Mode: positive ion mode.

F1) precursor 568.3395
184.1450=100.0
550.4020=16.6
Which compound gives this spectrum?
Ion formula probably C30H51NO7P+. Class: Glycerophospholipids. This scan alone may not settle the call. (p = 0.72). Retention 14.8 min.

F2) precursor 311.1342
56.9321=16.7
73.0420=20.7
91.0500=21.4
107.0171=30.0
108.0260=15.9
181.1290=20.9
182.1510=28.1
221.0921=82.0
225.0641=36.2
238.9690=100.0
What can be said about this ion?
Reads as siloxane background ion. This scan alone may not settle the call. (p = 0.93). Retention 14.8 min.

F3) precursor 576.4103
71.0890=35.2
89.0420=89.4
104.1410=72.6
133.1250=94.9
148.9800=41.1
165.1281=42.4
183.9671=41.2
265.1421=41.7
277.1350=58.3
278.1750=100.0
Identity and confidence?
Composition C30H58NO9+; not identified further. This scan alone may not settle the call. Much of the strong signal is not assigned to this ion. Retention 14.8 min.

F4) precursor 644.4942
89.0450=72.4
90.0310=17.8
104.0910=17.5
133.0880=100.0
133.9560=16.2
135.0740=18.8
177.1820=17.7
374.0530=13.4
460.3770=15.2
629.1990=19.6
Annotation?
Composition C32H70NO11+; not identified further. This scan alone may not settle the call. Retention 14.8 min.

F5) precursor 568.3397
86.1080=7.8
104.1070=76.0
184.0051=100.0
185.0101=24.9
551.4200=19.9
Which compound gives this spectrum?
Ion formula probably C30H51NO7P+. Much of the strong signal is not assigned to this ion. Retention 14.8 min.

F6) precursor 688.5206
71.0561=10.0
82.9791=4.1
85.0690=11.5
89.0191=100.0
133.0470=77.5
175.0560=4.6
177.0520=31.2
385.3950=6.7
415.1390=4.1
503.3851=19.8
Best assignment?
Ion formula probably C34H74NO12+. This scan alone may not settle the call. Much of the strong signal is not assigned to this ion. Retention 14.8 min.

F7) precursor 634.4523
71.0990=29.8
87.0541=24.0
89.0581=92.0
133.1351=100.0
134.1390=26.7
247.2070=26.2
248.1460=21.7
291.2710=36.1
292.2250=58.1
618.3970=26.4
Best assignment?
Composition C33H64NO10+; not identified further. This scan alone may not settle the call. Much of the strong signal is not assigned to this ion. Retention 14.8 min.

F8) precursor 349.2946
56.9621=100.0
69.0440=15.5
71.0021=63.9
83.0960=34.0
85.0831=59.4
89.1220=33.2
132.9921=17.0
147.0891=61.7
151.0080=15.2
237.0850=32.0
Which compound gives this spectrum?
Ion formula probably C19H41O5+. This scan alone may not settle the call. Much of the strong signal is not assigned to this ion. Retention 14.8 min.

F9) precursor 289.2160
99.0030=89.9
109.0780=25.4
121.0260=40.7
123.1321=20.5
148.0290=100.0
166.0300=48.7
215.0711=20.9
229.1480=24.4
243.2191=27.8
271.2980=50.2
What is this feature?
No confident formula. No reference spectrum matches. Retention 14.8 min.

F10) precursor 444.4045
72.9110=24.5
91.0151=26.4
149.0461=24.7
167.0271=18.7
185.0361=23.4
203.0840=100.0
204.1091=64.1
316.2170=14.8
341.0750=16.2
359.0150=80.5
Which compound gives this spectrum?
Ion formula probably C26H54NO4+. Much of the strong signal is not assigned to this ion. Retention 14.8 min.

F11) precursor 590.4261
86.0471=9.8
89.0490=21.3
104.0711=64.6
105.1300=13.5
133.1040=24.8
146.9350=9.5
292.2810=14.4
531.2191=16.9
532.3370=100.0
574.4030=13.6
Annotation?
Composition C31H60NO9+; not identified further. This scan alone may not settle the call. Much of the strong signal is not assigned to this ion. Retention 14.8 min.

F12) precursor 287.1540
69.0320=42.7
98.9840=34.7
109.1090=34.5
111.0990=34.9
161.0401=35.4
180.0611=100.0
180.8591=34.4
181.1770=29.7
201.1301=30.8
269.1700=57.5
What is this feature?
No confident formula. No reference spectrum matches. Retention 14.8 min.

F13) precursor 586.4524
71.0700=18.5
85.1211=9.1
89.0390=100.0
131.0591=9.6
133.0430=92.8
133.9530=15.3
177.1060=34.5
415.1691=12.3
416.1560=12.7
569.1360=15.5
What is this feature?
Composition C29H64NO10+; not identified further. This scan alone may not settle the call. Much of the strong signal is not assigned to this ion. Retention 14.8 min.

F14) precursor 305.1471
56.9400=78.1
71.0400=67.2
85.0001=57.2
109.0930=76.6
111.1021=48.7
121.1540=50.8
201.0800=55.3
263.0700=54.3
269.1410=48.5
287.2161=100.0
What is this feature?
Ion formula probably C14H22N2NaO4+. This ion alone may not settle the call. Much of the strong signal is not assigned to this ion. Retention 14.8 min.

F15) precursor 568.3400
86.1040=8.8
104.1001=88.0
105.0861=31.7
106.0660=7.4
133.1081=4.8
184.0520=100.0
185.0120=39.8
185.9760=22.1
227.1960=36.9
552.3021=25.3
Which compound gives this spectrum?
Ion formula probably C30H51NO7P+. This scan alone may not settle the call. Much of the strong signal is not assigned to this ion. Retention 14.8 min.

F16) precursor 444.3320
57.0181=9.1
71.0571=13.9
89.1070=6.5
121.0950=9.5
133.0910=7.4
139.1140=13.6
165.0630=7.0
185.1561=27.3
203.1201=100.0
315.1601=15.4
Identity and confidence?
Composition C24H46NO6+; not identified further. This scan alone may not settle the call. Much of the strong signal is not assigned to this ion. Retention 14.8 min.

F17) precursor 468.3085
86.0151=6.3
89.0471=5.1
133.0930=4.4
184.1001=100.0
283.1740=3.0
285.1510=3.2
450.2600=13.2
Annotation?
Composition C22H47NO7P+; not identified further. Class: Glycerophospholipids. This scan alone may not settle the call. (p = 0.98). Retention 14.8 min.

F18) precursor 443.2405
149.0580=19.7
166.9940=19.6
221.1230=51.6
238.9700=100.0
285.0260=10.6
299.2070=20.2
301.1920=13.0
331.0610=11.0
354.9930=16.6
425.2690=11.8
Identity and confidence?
Ion formula probably C24H36NaO6+. This scan alone may not settle the call. Much of the strong signal is not assigned to this ion. Retention 14.8 min.

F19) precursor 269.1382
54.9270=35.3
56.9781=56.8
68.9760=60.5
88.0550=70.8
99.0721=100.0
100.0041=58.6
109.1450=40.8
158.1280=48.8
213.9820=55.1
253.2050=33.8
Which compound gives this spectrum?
No confident formula. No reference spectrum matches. Retention 14.8 min.

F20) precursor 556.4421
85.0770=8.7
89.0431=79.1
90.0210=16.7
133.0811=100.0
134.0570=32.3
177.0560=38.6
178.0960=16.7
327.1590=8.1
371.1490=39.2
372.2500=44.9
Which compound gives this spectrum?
C28H62NO9+; most likely C28H58O9 as [M+NH4]+. No structure assigned. Much of the strong signal is not assigned to this ion. Retention 14.8 min.

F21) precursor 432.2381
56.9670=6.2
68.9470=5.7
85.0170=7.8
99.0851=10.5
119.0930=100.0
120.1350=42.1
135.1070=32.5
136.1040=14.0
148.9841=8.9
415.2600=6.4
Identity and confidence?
Ion formula probably C24H34NO6+. (p = 0.57). Retention 14.8 min.

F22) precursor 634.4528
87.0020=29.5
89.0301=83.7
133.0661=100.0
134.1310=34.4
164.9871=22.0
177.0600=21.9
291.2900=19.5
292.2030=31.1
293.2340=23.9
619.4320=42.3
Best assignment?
Composition C33H64NO10+; not identified further. This scan alone may not settle the call. Retention 14.8 min.

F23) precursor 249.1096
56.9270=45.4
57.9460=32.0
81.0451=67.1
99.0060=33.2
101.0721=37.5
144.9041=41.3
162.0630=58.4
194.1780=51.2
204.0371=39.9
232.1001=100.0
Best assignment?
Composition C12H18NaO4+; not identified further. This ion alone may not settle the call. Much of the strong signal is not assigned to this ion. Retention 14.8 min.

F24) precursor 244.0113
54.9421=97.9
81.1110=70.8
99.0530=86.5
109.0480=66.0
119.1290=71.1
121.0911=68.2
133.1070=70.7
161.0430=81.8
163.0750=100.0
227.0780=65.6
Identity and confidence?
No confident formula. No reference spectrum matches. Retention 14.8 min.

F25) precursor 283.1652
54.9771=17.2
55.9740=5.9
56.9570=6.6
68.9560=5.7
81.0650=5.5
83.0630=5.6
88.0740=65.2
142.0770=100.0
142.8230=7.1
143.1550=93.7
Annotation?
Ion formula probably C14H23N2O4+. This scan alone may not settle the call. Retention 14.8 min.

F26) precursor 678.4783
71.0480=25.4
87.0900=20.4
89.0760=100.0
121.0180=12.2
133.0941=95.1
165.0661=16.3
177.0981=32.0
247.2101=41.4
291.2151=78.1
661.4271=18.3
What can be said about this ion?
Composition C35H68NO11+; not identified further. This scan alone may not settle the call. Retention 14.8 min.

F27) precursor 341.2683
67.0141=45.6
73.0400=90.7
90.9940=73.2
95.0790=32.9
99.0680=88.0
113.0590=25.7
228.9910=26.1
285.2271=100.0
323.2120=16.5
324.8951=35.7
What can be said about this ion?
Ion formula probably C20H37O4+. This scan alone may not settle the call. Much of the strong signal is not assigned to this ion. Retention 14.8 min.

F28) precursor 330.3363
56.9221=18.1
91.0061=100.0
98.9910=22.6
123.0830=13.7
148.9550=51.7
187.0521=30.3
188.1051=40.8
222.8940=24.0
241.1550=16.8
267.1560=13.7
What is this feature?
No confident formula. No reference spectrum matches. Retention 14.8 min.

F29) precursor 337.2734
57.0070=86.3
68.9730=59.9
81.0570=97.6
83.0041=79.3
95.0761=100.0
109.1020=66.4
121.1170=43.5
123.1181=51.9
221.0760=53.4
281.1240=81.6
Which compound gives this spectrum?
Ion formula probably C21H37O3+. This scan alone may not settle the call. Retention 14.8 min.

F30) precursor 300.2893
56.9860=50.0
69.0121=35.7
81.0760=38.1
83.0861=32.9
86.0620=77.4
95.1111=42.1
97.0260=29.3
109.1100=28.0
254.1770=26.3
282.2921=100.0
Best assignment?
Ion formula probably C18H38NO2+. Much of the strong signal is not assigned to this ion. Retention 14.8 min.

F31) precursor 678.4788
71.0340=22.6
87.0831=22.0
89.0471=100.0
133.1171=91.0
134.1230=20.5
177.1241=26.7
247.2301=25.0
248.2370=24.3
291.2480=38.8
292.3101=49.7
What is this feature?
Composition C35H68NO11+; not identified further. This scan alone may not settle the call. Retention 14.8 min.

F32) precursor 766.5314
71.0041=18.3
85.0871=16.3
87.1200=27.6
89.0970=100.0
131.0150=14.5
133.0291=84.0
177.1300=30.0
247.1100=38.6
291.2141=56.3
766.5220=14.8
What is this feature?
Ion formula probably C39H76NO13+. This scan alone may not settle the call. Retention 14.8 min.

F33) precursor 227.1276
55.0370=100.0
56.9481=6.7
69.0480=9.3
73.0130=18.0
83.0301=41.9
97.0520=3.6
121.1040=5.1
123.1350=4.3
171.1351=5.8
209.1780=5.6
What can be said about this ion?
Composition C12H19O4+; not identified further. This scan alone may not settle the call. Much of the strong signal is not assigned to this ion. Retention 14.8 min.

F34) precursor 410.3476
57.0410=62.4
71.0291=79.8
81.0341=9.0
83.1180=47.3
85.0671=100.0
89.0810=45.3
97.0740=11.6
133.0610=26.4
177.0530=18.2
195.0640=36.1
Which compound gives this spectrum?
Composition C21H48NO6+; not identified further. This scan alone may not settle the call. Much of the strong signal is not assigned to this ion. Retention 14.9 min.

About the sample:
Organism or sample type: Homo sapiens
Instrument: Orbitrap Eclipse
Preparation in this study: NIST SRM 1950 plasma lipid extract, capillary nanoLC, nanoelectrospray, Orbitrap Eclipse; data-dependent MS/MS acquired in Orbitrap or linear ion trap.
Method: MS/MS in quadrupole linear ion trap
Material: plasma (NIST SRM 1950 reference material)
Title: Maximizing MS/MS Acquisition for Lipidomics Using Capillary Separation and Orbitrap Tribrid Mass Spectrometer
Tags: lipidomics, nanoLC, tribrid instrument
